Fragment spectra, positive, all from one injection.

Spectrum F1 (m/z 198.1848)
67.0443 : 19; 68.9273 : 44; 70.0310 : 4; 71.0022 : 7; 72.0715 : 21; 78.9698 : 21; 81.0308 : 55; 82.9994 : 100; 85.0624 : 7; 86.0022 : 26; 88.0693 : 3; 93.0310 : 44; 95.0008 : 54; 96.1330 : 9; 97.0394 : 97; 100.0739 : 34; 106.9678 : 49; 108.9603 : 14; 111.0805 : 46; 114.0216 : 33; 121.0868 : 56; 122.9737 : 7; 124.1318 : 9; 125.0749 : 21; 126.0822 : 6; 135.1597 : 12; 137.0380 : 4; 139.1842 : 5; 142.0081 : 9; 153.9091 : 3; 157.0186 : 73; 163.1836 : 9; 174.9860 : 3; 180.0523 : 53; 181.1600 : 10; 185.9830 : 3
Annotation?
Ion formula probably C12H24NO+. Much of the strong signal is not assigned to this ion. RT = 8.8 min Energy setting: 35.

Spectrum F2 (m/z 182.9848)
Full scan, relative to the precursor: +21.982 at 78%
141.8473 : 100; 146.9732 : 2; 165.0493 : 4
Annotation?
Likely inorganic or metal-containing ion. Confidence 0.65. RT = 9.0 min Energy setting: 35.

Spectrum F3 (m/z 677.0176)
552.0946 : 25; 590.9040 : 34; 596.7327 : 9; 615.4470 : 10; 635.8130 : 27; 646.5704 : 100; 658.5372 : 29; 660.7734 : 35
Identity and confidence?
Likely inorganic or metal-containing ion. Confidence 0.65. RT = 8.9 min Energy setting: 35.

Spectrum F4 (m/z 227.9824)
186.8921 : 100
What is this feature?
Likely inorganic or metal-containing ion. A better scan would help confirm this. Confidence 0.78. RT = 8.7 min Energy setting: 35.

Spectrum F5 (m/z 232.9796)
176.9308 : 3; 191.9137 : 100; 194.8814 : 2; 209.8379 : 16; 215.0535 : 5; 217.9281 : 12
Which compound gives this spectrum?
Likely inorganic or metal-containing ion. A better scan would help confirm this. Confidence 0.78. RT = 9.0 min Energy setting: 35.

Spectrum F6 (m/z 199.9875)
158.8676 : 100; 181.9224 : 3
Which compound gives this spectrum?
Likely inorganic or metal-containing ion. Confidence 0.65. The spectrum may be mixed. RT = 9.0 min Energy setting: 35.

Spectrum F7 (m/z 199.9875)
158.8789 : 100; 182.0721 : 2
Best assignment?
Likely inorganic or metal-containing ion. A better scan would help confirm this. Confidence 0.78. RT = 9.0 min Energy setting: 35.

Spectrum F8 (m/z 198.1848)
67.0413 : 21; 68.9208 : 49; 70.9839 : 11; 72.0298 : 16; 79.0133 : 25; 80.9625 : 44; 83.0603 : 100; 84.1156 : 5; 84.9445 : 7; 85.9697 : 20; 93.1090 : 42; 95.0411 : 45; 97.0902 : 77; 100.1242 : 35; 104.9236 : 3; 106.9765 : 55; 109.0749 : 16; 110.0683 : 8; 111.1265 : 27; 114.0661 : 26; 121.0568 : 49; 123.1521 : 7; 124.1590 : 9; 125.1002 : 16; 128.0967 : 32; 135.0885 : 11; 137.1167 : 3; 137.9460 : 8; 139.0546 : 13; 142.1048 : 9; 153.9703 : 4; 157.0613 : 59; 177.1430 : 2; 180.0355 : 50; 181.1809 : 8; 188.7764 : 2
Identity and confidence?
Ion formula probably C12H24NO+. Much of the strong signal is not assigned to this ion. RT = 8.7 min Energy setting: 35.

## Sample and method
Listed for the study as a whole: Petroselinum crispum, blank sample
Acquired on: LTQ-FT (Thermo Fisher Scientific)
Run details: treatment: cultivation shelf grown; organism: Petroselinum crispum; tissue: shoot; cultivar: Paramount
Dataset: LC-MS analysis of parsley
